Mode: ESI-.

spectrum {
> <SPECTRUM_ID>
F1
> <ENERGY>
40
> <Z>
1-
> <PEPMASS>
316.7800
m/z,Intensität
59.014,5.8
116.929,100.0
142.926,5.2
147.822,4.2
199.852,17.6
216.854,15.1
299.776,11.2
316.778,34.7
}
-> Reads as inorganic or metal-containing ion. Estimated probability 0.80. Observed at 671 s.

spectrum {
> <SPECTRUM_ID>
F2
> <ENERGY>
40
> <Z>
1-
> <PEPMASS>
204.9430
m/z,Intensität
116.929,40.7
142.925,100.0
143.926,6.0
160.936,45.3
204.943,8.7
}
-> Reads as inorganic or metal-containing ion. Estimated probability 0.80. Observed at 681 s.

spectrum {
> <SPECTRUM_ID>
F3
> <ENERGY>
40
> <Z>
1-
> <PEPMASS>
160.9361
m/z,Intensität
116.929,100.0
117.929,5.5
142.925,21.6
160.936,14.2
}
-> Reads as inorganic or metal-containing ion. Estimated probability 0.80. Observed at 675 s.

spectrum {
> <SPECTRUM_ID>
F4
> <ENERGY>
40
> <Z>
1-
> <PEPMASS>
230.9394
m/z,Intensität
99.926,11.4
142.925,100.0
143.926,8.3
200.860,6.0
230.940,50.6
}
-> Reads as inorganic or metal-containing ion. Estimated probability 0.80. Observed at 676 s.

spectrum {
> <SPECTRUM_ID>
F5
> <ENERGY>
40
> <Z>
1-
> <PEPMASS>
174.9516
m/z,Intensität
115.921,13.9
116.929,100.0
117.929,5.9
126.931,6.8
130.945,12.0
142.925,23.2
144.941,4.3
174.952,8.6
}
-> Reads as inorganic or metal-containing ion. Estimated probability 0.80. Observed at 685 s.

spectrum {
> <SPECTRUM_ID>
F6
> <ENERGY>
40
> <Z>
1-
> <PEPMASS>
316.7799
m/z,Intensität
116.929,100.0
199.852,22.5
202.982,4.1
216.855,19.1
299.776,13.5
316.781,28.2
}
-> Reads as inorganic or metal-containing ion. Estimated probability 0.80. Observed at 682 s.

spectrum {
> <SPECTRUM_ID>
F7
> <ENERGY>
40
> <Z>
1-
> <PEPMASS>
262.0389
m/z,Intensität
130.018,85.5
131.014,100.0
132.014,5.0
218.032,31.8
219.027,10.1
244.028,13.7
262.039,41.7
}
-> Reads as metal adduct ion. Estimated probability 0.60. Observed at 676 s.

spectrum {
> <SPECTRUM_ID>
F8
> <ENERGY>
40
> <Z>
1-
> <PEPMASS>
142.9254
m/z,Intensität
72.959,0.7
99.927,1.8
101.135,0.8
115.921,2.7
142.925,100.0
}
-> Ion C3BrN2-, likely [M-H]- of C3HBrN2; structure open. Observed at 682 s.

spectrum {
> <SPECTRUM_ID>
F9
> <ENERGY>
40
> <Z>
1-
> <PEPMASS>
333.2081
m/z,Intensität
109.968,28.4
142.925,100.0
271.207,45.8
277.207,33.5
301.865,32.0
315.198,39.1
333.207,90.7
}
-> Ion C20H29O4-, likely [M-H]- of C20H30O4; structure open. Much of the strong signal is not assigned to this ion. Observed at 679 s.

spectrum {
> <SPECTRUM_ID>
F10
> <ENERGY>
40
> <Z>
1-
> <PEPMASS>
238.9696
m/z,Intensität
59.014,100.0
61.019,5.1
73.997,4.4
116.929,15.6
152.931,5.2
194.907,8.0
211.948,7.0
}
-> Candidate ion formulas, none certain: C6H7O6S2- (38% of fragment height). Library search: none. Observed at 683 s.

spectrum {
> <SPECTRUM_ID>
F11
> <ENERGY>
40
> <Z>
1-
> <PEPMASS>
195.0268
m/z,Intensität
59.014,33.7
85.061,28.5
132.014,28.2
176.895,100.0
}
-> Reads as inorganic or metal-containing ion. A better scan would help confirm this. Estimated probability 0.78. The spectrum may be mixed. Observed at 673 s.

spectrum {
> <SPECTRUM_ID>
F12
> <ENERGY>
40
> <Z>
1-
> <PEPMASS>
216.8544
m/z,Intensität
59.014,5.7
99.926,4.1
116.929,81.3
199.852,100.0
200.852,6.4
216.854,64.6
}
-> Reads as inorganic or metal-containing ion. Estimated probability 0.80. Observed at 685 s.

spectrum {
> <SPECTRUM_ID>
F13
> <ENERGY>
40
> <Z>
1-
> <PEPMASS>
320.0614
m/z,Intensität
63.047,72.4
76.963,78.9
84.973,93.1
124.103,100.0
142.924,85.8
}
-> Reads as inorganic or metal-containing ion. Estimated probability 0.65. Observed at 673 s.

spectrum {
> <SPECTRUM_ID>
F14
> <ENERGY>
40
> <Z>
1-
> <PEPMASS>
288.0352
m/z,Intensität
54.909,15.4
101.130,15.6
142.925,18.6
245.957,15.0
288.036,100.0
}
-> Reads as inorganic or metal-containing ion. Estimated probability 0.65. Observed at 685 s.

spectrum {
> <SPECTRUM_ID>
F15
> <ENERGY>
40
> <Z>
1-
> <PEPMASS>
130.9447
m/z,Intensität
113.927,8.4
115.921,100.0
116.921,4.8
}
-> Reads as inorganic or metal-containing ion. Estimated probability 0.80. Observed at 688 s.

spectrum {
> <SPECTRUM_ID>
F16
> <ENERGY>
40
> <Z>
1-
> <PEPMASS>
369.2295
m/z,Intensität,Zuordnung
59.014,100.0,C2H3O2-
59.890,26.1,
302.307,26.9,
369.229,32.2,C20H33O6- (precursor)
}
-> Ion formula probably C20H33O6-. Estimated probability 0.81. Observed at 682 s.
Possible structures for C19H32O4 [M+HCOO]- (probability): 1-Acetoxy-2-hydroxy-16-heptadecyn-4-one, C#CCCCCCCCCCCCC(=O)CC(O)COC(C)=O, p=30% | something else, p=70%

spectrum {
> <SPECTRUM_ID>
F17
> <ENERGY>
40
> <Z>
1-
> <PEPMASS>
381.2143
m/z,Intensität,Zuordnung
59.014,100.0,C2H3O2-
165.105,6.4,
172.956,8.0,
272.736,6.6,
321.191,8.8,
349.385,9.0,
}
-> Ion formula probably C17H33O9-. A better scan would help confirm this. Estimated probability 0.82. Observed at 688 s.

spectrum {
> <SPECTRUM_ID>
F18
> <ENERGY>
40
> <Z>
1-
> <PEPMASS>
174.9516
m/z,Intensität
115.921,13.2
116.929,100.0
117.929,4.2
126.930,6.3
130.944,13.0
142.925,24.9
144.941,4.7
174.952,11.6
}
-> Reads as inorganic or metal-containing ion. Estimated probability 0.80. Observed at 675 s.

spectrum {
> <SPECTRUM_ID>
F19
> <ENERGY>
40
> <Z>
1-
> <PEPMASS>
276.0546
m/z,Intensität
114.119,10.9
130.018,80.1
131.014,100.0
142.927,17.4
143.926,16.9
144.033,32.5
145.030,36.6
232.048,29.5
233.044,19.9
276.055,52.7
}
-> Candidate ion formulas, none certain: C13H11ClN3O2- (59% of fragment height). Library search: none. Observed at 674 s.

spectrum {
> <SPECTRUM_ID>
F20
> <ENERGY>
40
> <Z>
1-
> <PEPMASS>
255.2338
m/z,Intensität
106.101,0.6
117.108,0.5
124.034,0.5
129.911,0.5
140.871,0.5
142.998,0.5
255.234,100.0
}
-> Ion formula probably C16H31O2-. Observed at 682 s.

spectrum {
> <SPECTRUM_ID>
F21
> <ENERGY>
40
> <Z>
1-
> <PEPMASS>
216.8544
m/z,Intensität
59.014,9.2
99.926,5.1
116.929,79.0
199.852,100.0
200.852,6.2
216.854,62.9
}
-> Reads as inorganic or metal-containing ion. Estimated probability 0.80. Observed at 674 s.

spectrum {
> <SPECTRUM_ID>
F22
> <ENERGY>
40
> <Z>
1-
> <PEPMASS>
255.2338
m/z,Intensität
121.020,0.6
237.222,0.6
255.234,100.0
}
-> Ion formula probably C16H31O2-. A better scan would help confirm this. Observed at 672 s.

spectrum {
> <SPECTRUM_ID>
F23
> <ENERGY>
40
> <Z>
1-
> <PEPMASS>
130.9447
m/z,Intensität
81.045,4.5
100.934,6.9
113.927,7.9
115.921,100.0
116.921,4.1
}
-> Reads as inorganic or metal-containing ion. Estimated probability 0.80. Observed at 678 s.

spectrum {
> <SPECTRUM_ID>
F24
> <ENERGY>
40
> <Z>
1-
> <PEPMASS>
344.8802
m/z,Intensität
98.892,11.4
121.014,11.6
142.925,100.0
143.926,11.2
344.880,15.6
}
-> Reads as inorganic or metal-containing ion. Estimated probability 0.65. Observed at 687 s.

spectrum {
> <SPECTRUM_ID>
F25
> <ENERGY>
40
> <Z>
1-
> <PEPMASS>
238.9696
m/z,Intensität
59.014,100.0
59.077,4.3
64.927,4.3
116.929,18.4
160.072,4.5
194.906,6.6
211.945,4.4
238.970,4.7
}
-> Candidate ion formulas, none certain: C6H7O6S2- (37% of fragment height). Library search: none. Observed at 673 s.

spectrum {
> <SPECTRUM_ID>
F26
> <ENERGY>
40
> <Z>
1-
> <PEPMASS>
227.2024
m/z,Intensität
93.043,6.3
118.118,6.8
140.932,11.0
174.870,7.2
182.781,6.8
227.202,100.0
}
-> Ion formula probably C14H27O2-. Observed at 679 s.

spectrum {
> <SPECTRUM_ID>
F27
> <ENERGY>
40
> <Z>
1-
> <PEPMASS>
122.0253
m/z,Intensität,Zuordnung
66.035,37.9,C4H4N- (loss of C2O2)
94.030,97.7,C5H4NO- (loss of CO)
98.030,15.2,
122.025,100.0,C6H4NO2- (precursor)
}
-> Ion C6H4NO2-, likely [M-H]- of C6H5NO2; structure open. Estimated probability 0.83. Observed at 687 s.

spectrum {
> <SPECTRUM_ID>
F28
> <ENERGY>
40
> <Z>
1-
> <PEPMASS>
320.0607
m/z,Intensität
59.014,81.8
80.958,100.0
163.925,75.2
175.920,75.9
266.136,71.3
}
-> Reads as inorganic or metal-containing ion. Estimated probability 0.65. Observed at 676 s.

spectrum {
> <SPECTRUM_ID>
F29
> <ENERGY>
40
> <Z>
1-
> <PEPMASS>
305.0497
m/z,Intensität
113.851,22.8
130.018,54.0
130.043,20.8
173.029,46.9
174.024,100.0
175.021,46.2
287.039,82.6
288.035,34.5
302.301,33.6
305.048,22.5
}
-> Mass differences fit H2O to 287.039. Candidate ion formulas, none certain: C18H10ClN2O- (44% of fragment height). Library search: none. Observed at 672 s.

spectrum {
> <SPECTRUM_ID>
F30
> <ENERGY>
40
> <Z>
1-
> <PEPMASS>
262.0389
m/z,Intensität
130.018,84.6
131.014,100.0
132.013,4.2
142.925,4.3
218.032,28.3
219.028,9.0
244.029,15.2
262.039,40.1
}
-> Reads as metal adduct ion. Estimated probability 0.60. Observed at 686 s.

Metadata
Organism or sample type: Mus musculus
Mass spectrometer: Thermo Q Exactive HF hybrid Orbitrap
Run details: genotype: wild type; material: anterior cingulate cortex; strain: C57 (wild-type control for Shank3b); sample source: Anterior Cingulate Cortex; chromatography: Reversed phase; Thermo Hypersil GOLD aQ (100 x 2.1mm,1.9um); treatment: WT
Study: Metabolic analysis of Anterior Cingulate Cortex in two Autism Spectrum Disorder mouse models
